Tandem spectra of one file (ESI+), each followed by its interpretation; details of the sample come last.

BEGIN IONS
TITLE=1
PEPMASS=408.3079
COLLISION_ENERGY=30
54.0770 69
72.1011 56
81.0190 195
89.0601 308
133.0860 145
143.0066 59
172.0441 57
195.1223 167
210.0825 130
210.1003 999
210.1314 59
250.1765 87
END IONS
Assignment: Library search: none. Formula: undetermined. Small ions: 133.0860 C6H13O3+, 89.0601 C4H9O2+. Commonly read as 89.0601 (polyethylene glycol unit), though other structures fit. RT = 11.5 min

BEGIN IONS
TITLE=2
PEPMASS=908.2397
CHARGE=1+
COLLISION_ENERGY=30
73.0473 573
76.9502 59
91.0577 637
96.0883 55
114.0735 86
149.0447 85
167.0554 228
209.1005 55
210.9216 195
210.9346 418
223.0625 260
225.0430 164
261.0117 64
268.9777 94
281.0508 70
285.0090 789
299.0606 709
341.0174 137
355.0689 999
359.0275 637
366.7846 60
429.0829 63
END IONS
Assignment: Reads as siloxane background ion. RT = 11.5 min

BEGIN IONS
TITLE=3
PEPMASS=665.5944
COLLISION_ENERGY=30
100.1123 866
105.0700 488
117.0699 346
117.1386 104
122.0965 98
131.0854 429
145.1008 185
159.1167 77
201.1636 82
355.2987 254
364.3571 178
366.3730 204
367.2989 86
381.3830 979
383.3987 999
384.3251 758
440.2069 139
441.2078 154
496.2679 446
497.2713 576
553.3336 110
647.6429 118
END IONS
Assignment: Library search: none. Formula: undetermined. Small ions: 159.1167 C12H15+, 145.1008 C11H13+, 131.0854 C10H11+, 122.0965 C8H12N+, 117.1386 C6H17N2+, 117.0699 C9H9+, 105.0700 C8H9+, 100.1123 C6H14N+. The spectrum may be mixed. RT = 11.5 min

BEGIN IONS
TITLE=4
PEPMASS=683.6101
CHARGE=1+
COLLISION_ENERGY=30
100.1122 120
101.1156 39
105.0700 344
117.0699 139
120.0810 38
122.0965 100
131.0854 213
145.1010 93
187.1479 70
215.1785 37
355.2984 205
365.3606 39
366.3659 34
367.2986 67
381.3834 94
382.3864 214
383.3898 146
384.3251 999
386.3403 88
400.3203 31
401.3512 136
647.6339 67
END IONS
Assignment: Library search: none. Formula: undetermined. Small ions: 145.1010 C11H13+, 131.0854 C10H11+, 122.0965 C8H12N+, 117.0699 C9H9+, 105.0700 C8H9+, 100.1122 C6H14N+. RT = 11.5 min

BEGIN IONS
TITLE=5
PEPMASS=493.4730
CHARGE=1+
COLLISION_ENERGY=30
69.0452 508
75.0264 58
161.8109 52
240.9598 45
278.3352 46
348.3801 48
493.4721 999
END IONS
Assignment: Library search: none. Ranked ion formulas (unconfirmed): C31H61N2O2+ (score 0.25, explains 39%). Small ions: 69.0452 C3H5N2+. RT = 11.5 min

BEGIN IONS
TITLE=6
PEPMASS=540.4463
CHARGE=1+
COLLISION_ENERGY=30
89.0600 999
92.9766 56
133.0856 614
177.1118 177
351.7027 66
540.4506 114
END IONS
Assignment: Tentatively CCCCCCCCCCCCCCOCCOCCOCCOCCOCCOCCOCCO or a related isomer (C28H58O8, [M+NH4]+). Likely class: Organooxygen compounds. RT = 11.5 min.
Chance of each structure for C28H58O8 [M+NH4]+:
- CCCCCCCCCCCCCCOCCOCCOCCOCCOCCOCCOCCO (0.35)
- none of these (0.65)

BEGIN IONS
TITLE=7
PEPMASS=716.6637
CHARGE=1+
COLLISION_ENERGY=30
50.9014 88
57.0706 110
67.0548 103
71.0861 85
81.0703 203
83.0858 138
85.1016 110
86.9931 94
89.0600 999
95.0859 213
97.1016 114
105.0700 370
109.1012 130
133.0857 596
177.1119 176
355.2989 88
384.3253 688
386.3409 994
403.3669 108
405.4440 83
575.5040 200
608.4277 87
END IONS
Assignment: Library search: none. Formula: undetermined. Small ions: 133.0857 C6H13O3+, 109.1012 C8H13+, 105.0700 C8H9+, 97.1016 C7H13+, 95.0859 C7H11+, 89.0600 C4H9O2+, 85.1016 C6H13+, 83.0858 C6H11+, 81.0703 C6H9+, 67.0548 C5H7+. Commonly read as 133.0857 (polyethylene glycol unit), 89.0600 (polyethylene glycol unit), though other structures fit. RT = 11.5 min

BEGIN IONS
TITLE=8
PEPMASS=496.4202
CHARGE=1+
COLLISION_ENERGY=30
57.0704 69 C4H9+
87.0448 64 C4H7O2+
89.0600 999
121.9205 56
133.0858 674
135.9335 62
140.8884 57
177.1120 141
184.0725 79
192.1871 57
195.1226 73 C8H19O5+
283.1746 63 C12H27O7+
328.0805 89
383.1387 63
384.1438 104
408.2708 68
440.2052 122
END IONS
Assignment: Likely formula C26H54O7 ([M+NH4]+, ion C26H58NO7+). RT = 11.5 min.
Chance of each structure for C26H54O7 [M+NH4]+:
- 3,6,9,12,15,18-Hexaoxadotriacontan-1-ol, CCCCCCCCCCCCCCOCCOCCOCCOCCOCCOCCO (0.30)
- CCCCCCCCCCCCC(C)OCCOCCOCCOCCOCCOCCO (in silico) (0.07)
- none of these (0.63)

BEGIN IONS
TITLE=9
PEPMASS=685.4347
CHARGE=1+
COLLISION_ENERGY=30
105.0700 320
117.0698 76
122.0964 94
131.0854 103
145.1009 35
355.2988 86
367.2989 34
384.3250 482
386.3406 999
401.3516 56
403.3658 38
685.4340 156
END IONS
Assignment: Composition C42H63NaO4P+; not identified further. Another ion of the same compound would help confirm this. The spectrum may be mixed. RT = 11.5 min

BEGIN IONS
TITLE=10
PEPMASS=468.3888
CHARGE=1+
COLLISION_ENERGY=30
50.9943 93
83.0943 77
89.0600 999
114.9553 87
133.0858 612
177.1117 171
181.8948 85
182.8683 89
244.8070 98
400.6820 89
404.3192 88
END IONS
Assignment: Ion formula probably C24H54NO7+. The call may need more than this one scan. RT = 11.6 min.
Chance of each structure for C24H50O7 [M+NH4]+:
- CCCCCCCCCCOCC(C)OCC(C)OCCOCCOCCOCCO (in silico) (0.11)
- none of these (0.89)

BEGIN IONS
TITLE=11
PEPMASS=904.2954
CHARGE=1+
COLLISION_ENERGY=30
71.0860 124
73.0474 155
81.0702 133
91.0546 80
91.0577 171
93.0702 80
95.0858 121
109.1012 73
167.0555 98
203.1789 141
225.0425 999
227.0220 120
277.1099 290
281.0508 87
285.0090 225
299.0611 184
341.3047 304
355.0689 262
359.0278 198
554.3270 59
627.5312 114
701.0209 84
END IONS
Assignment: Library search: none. Formula: undetermined. Small ions: 109.1012 C8H13+, 95.0858 C7H11+, 93.0702 C7H9+, 91.0546 C7H7+, 81.0702 C6H9+, 71.0860 C5H11+. The spectrum may be mixed. RT = 11.6 min

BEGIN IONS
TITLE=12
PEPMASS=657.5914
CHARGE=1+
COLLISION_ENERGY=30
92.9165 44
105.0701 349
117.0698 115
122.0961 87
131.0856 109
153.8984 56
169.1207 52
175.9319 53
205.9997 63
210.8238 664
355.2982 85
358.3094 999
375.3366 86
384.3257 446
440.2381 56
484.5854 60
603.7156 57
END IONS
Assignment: Ion formula probably C42H77N2O3+. RT = 11.6 min

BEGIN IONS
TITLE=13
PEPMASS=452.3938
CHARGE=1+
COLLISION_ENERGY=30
66.0797 73
78.8978 59
87.9094 64
89.0600 999
91.0428 66
128.9310 66
133.0857 574
151.0958 82 C6H15O4+
155.0062 61
177.1117 68
194.1856 71
239.1492 105 C10H23O6+
END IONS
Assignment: Tentatively CCCCCCCCCCCCCCOCCOCCOCCOCCOCCO or a related isomer (C24H50O6, [M+NH4]+). Likely class: Organooxygen compounds. RT = 11.6 min.
Chance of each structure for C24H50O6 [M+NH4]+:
- CCCCCCCCCCCCCCOCCOCCOCCOCCOCCO (0.42)
- none of these (0.58)

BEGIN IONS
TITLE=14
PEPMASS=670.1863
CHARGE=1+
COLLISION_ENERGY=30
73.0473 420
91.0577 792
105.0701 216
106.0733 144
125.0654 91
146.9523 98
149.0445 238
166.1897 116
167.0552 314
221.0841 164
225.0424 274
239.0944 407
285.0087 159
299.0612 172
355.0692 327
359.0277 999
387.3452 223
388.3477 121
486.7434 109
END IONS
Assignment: Reads as siloxane background ion. RT = 11.6 min

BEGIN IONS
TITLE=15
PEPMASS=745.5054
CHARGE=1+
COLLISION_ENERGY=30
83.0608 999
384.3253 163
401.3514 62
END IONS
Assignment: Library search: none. Ranked ion formulas (unconfirmed): C46H70N2O4P+ (score 0.16, explains 81%); C35H73N2O14+ (score 0.08, explains 81%). Small ions: 83.0608 C4H7N2+. RT = 11.6 min

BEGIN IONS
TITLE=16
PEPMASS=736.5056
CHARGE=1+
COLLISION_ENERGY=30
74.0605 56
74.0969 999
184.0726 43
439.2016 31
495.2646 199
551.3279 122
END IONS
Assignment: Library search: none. Formula: undetermined. Small ions: 74.0969 C4H12N+, 74.0605 C3H8NO+. The spectrum may be mixed. RT = 11.6 min

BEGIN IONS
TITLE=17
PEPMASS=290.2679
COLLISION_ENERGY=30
74.0606 87 C3H8NO+
79.8752 56
122.0813 63 C4H12NO3+
152.9427 58
170.0041 62
242.2474 242 C15H32NO+ loss of CH4O2
290.2682 999 C16H36NO3+ precursor
END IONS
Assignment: Likely formula C16H35NO3 ([M+H]+, ion C16H36NO3+). Likely class: Organonitrogen compounds. RT = 11.6 min.
Chance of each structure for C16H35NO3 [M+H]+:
- N,N-bis(2-hydroxyethyl)dodecan-1-amine oxide, CCCCCCCCCCCC[N+]([O-])(CCO)CCO (0.37)
- none of these (0.63)

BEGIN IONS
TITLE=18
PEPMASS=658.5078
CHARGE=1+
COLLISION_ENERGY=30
51.8963 43
59.0515 44
71.0072 43
87.0446 53 C4H7O2+
89.0601 999 C4H9O2+
103.9700 52
105.0702 123 C8H9+
131.0703 48 C6H11O3+
133.0858 684 C6H13O3+
177.1123 74 C8H17O4+
358.3095 213
359.3133 191
374.7516 58
385.3281 120
518.5972 54
END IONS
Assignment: Likely formula C33H68O11 ([M+NH4]+, ion C33H72NO11+). Likely class: Organooxygen compounds. RT = 11.6 min.
Chance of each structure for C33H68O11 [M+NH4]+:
- C13-Alcohol-10-ethoxylate, CCCCCCCCCCCCCOCCOCCOCCOCCOCCOCCOCCOCCOCCOCCO (0.11)
- CCCCCCCCCCCC(C)OCCOCCOCCOCCOCCOCCOCCOCCOCCOCCO (0.11)
- CC(C)CCCCCCCCCCOCCOCCOCCOCCOCCOCCOCCOCCOCCOCCO (0.05)
- none of these (0.73)

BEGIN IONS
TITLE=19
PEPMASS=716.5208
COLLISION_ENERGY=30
57.0705 170 C4H9+
59.0610 116
67.0548 131 C5H7+
71.0860 133 C5H11+
81.0703 255 C6H9+
83.0860 196 C6H11+
85.1014 133 C6H13+
89.0601 893
95.0858 317 C7H11+
97.1014 101 C7H13+
105.0701 263 C8H9+
109.1013 261 C8H13+
123.1169 164 C9H15+
133.0857 456
137.1319 101 C10H17+
161.8604 111
384.3247 719
386.3411 999 C26H44NO+
401.3521 104
575.5015 253
701.6515 108
701.7075 161
END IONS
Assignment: Tentatively the lipid PE 34:2 (C39H74NO8P, [M+H]+). The spectrum may be mixed. RT = 11.6 min

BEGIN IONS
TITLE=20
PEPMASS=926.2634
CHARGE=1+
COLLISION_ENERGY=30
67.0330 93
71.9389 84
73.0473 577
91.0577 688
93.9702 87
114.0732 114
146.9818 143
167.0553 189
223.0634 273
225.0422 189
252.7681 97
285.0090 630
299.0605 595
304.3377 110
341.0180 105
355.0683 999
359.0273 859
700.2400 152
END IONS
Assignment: Reads as siloxane background ion. RT = 11.6 min

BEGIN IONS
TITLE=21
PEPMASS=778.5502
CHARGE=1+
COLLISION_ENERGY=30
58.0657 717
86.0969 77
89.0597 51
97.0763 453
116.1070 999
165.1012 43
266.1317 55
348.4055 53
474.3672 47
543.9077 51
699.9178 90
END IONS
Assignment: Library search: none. Formula: undetermined. Small ions: 116.1070 C6H14NO+, 97.0763 C5H9N2+, 89.0597 C4H9O2+, 86.0969 C5H12N+. RT = 11.6 min

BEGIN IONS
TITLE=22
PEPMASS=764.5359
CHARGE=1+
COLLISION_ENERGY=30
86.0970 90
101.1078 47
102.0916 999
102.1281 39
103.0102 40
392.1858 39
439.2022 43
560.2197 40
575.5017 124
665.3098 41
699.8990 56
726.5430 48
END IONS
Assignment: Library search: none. Formula: undetermined. Small ions: 102.0916 C5H12NO+, 86.0970 C5H12N+. The spectrum may be mixed. RT = 11.6 min

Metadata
Acquired on: Thermo Q Exactive HF-X Orbitrap
Method: reversed phase C30, polarity switching
Run type: pooled QC
Sample: chromatography: Reversed phase; Thermo Accucore C30 (150 x 2.1 mm, 2.6 µm); sample source: Plasma VLDL Fraction; sec fraction: QC Pool; material: Blood (plasma)
Dataset: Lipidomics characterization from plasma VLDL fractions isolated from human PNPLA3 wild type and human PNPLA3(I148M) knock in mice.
